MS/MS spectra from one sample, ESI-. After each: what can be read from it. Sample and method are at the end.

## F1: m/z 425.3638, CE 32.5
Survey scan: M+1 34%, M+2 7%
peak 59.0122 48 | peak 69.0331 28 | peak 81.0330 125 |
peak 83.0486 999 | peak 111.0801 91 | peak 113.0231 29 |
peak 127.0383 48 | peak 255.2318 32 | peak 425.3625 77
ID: C26H49O4-; most likely C26H50O4 as [M-H]-. No structure assigned. Some main peaks are unassigned, so the spectrum may be mixed. RT = 3.0 min

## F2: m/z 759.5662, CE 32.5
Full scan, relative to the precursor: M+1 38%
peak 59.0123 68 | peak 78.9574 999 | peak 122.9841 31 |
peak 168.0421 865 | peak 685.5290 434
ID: The ion is C41H80N2O8P-. Class: Sphingolipids. Estimated probability 1.00. RT = 3.0 min.
Fragment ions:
  m/z 685.5290 C38H74N2O6P- (C3H6O2 lost)
  m/z 168.0421 C4H11NO4P-

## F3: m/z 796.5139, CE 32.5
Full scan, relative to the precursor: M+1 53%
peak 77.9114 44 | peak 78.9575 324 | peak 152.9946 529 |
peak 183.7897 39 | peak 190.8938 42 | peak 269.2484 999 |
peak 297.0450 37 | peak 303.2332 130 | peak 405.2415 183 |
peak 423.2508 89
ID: Ion formula probably C43H75NO10P-. RT = 3.0 min.
Fragment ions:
  m/z 423.2508 C20H40O7P-
  m/z 405.2415 C27H33O3-
  m/z 269.2484 C17H33O2-
  m/z 152.9946 C3H6O5P-

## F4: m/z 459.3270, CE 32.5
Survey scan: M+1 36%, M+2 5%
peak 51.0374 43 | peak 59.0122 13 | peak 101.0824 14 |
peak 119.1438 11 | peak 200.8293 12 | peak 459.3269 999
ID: Ion formula probably C32H43O2-. Another ion of the same compound would help confirm this. RT = 3.0 min

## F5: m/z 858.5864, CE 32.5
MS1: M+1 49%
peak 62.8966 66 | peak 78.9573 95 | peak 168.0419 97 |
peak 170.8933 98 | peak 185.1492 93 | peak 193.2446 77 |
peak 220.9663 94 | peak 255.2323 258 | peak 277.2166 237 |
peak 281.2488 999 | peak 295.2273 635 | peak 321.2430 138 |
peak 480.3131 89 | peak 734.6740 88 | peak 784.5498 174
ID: C46H85NO11P-; most likely C44H82NO9P as [M+CH3COO]-. No structure assigned. Estimated probability 0.88. RT = 2.9 min.
Fragment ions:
  m/z 784.5498 C43H79NO9P- (C3H6O2 lost)
  m/z 321.2430 C20H33O3-
  m/z 295.2273 C18H31O3-
  m/z 281.2488 C18H33O2-
  m/z 277.2166 C18H29O2-
  m/z 255.2323 C16H31O2-
  m/z 168.0419 C4H11NO4P-

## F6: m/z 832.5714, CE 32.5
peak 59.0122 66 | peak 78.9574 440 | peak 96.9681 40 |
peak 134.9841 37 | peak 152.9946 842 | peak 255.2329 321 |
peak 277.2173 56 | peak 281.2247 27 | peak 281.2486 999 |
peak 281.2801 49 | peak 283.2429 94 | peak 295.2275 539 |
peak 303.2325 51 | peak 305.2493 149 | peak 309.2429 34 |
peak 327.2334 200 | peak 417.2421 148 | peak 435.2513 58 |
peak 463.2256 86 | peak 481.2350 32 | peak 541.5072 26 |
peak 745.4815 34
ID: C44H83NO11P-; most likely C42H80NO9P as [M+CH3COO]-. No structure assigned. Estimated probability 0.84. The spectrum may be mixed. RT = 3.0 min.
Fragment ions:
  m/z 435.2513 C21H40O7P-
  m/z 417.2421 C28H33O3-
  m/z 303.2325 C20H31O2-
  m/z 295.2275 C18H31O3-
  m/z 283.2429 C21H31-
  m/z 281.2486 C18H33O2-
  m/z 277.2173 C18H29O2-
  m/z 255.2329 C16H31O2-
  m/z 152.9946 C3H6O5P-

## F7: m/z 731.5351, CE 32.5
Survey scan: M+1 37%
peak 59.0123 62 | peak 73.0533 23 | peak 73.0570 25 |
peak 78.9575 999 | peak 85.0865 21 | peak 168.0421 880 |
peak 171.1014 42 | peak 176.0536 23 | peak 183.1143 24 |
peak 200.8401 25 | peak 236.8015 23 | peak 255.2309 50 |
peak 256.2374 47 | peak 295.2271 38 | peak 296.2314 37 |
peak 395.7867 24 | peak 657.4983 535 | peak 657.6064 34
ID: The ion is C39H76N2O8P-. RT = 2.9 min

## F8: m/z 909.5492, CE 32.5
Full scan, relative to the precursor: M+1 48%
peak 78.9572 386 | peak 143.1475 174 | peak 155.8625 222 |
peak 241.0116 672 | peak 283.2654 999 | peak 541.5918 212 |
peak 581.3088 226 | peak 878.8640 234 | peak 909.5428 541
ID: The ion is C49H82O13P-. RT = 3.1 min

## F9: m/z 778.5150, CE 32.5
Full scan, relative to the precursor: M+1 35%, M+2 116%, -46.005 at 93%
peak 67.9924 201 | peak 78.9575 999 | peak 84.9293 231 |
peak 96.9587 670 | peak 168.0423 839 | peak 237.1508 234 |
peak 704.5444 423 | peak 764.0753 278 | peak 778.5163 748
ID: Ion formula probably C40H76NO11S-. This scan alone may not settle the call. RT = 2.9 min

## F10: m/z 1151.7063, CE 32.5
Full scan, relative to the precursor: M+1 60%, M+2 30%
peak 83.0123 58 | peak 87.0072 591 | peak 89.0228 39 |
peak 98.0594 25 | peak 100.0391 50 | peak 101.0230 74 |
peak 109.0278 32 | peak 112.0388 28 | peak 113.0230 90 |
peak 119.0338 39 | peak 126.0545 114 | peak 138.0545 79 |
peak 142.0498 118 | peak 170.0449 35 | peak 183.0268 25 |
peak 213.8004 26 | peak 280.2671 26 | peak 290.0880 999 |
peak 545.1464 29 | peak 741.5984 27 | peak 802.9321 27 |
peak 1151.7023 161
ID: C57H103N2O21-; most likely C57H104N2O21 as [M-H]-. No structure assigned. Class: Sphingolipids. Estimated probability 0.93. RT = 2.9 min.
Fragment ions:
  m/z 1151.7023 precursor
  m/z 290.0880 C11H16NO8-
  m/z 142.0498 C6H8NO3-
Structure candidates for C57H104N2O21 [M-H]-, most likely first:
  GM3 d18:1/16:0, CCCCCCCCCCCCCC=CC(O)C(COC1OC(CO)C(OC2OC(CO)C(O)C(OC3(C(=O)O)CC(O)C(NC(C)=O)C(C(O)C(O)CO)O3)C2O)C(O)C1O)NC(=O)CCCCCCCCCCCCCCC, p=0.30
  GM3 d20:1/14:0, CCCCCCCCCCCCCCCC=CC(O)C(COC1OC(CO)C(OC2OC(CO)C(O)C(OC3(C(=O)O)CC(O)C(NC(C)=O)C(C(O)C(O)CO)O3)C2O)C(O)C1O)NC(=O)CCCCCCCCCCCCC, p=0.10
  CCCCCCCCCCCCCCC=CC(O)C(COC1OC(CO)C(OC2OC(CO)C(O)C(OC3(C(=O)O)CC(O)C(NC(C)=O)C(C(O)C(O)CO)O3)C2O)C(O)C1O)NC(=O)CCCCCCCCCCCCCC, p=0.03
  CCCCCCCCCC=CC(O)C(COC1OC(CO)C(OC2OC(CO)C(O)C(OC3(C(=O)O)CC(O)C(NC(C)=O)C(C(O)C(O)CO)O3)C2O)C(O)C1O)NC(=O)CCCCCCCCCCCCCCCCCCC, p=0.03
  not listed, p=0.54

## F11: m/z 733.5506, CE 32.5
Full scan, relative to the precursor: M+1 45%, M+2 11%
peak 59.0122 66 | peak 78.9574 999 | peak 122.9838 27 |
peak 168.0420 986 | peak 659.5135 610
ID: The ion is C39H78N2O8P-. Estimated probability 0.99. RT = 3.0 min.
Fragment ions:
  m/z 659.5135 C36H72N2O6P- (C3H6O2 lost)
  m/z 168.0420 C4H11NO4P-

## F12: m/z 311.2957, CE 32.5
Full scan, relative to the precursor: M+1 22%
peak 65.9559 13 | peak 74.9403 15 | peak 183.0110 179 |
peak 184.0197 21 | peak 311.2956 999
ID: The ion is C20H39O2-. RT = 2.9 min

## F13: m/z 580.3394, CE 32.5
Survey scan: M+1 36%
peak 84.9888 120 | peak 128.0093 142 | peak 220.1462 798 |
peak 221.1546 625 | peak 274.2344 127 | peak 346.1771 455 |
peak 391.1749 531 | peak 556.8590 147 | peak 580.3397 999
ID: Ion formula probably C33H46N3O6-. Estimated probability 0.55. RT = 3.0 min.
Fragment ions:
  m/z 580.3397 precursor
  m/z 391.1749 C19H25N3O6-•
  m/z 346.1771 C18H24N3O4-
  m/z 221.1546 C14H21O2-
  m/z 220.1462 C14H20O2-•
  m/z 128.0093 C3H2N3O3-

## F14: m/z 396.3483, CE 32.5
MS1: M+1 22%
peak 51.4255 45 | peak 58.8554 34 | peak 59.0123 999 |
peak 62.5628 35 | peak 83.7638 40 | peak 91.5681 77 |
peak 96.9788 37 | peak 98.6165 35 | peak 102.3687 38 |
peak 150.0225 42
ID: Ion formula probably C24H46NO3-. Some main peaks are unassigned, so the spectrum may be mixed. RT = 2.9 min

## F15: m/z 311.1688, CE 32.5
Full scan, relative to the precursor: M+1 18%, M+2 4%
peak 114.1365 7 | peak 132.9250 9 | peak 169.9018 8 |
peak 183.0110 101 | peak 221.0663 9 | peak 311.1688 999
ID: C17H27O3S-; most likely C17H28O3S as [M-H]-. No structure assigned. Estimated probability 0.80. RT = 3.0 min.
Fragment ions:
  m/z 311.1688 precursor
  m/z 183.0110 C8H7O3S- (C9H20 lost)
Structure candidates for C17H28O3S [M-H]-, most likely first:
  C11-LAS, CCCCCCC(CCCC)c1ccc(S(=O)(=O)O)cc1, p=0.30
  4-undecan-3-ylbenzenesulfonic acid, CCCCCCCCC(CC)c1ccc(S(=O)(=O)O)cc1, p=0.11
  4-undecylbenzenesulfonic acid, CCCCCCCCCCCc1ccc(S(=O)(=O)O)cc1, p=0.03
  not listed, p=0.56

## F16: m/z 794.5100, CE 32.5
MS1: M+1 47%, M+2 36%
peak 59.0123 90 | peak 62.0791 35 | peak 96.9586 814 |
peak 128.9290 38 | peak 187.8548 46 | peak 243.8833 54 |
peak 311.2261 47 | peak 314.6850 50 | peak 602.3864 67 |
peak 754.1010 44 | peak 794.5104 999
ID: Ion formula probably C40H76NO12S-. RT = 2.9 min

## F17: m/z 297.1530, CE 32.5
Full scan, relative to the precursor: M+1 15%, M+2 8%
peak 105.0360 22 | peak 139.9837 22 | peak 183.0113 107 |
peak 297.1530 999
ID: C16H25O3S-; most likely C16H26O3S as [M-H]-. No structure assigned. Estimated probability 0.74. RT = 3.0 min.
Fragment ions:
  m/z 297.1530 precursor
  m/z 183.0113 C8H7O3S- (C8H18 lost)
Structure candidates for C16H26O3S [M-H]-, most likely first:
  4-decan-3-ylbenzenesulfonic acid, CCCCCCCC(CC)c1ccc(S(=O)(=O)O)cc1, p=0.11
  not listed, p=0.89

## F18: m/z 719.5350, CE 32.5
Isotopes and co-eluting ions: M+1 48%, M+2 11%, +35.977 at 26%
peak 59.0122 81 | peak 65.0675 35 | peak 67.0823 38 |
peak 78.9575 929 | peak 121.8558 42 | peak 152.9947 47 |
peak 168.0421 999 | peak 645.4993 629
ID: Likely the lipid SM 31:1;O2 (C36H73N2O6P, [M+CH3COO]-). RT = 2.9 min

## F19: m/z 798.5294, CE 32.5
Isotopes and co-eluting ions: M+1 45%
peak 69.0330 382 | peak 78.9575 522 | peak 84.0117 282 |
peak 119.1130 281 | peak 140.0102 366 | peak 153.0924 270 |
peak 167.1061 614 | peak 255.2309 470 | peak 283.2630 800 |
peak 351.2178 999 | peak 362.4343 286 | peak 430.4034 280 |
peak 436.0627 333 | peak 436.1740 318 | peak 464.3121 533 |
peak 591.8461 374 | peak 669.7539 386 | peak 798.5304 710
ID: Ion formula probably C43H77NO10P-. RT = 2.9 min

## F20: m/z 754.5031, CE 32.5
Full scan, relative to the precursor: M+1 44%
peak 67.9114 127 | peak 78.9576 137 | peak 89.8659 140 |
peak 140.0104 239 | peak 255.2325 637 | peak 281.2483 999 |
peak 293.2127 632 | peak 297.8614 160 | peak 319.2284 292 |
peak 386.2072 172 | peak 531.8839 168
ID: C41H73NO9P-; most likely C41H74NO9P as [M-H]-. No structure assigned. Estimated probability 0.92. RT = 2.9 min.
Fragment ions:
  m/z 281.2483 C18H33O2-
  m/z 255.2325 C16H31O2-
  m/z 140.0104 C6H4O4-•

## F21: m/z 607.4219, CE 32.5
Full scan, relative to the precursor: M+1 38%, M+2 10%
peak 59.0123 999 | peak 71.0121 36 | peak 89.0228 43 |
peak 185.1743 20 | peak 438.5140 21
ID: Ion formula probably C35H59O8-. This scan alone may not settle the call. Some main peaks are unassigned, so the spectrum may be mixed. RT = 2.8 min

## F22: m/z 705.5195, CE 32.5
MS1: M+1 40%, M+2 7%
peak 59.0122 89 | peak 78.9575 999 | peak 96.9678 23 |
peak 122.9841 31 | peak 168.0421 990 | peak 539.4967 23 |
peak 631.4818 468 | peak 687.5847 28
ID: The ion is C37H74N2O8P-. Class: Sphingolipids. Estimated probability 1.00. RT = 2.9 min.
Fragment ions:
  m/z 631.4818 C34H68N2O6P- (C3H6O2 lost)
  m/z 168.0421 C4H11NO4P-

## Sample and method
Organism or sample type: Homo sapiens
MS platform: Thermo Q Exactive Orbitrap
Extract: methanol
Method: reversed-phase C18, negative mode
Material: whole blood
Clinical group: healthy control
Run details: disease state: Healthy control; sample source: Whole blood
Dataset: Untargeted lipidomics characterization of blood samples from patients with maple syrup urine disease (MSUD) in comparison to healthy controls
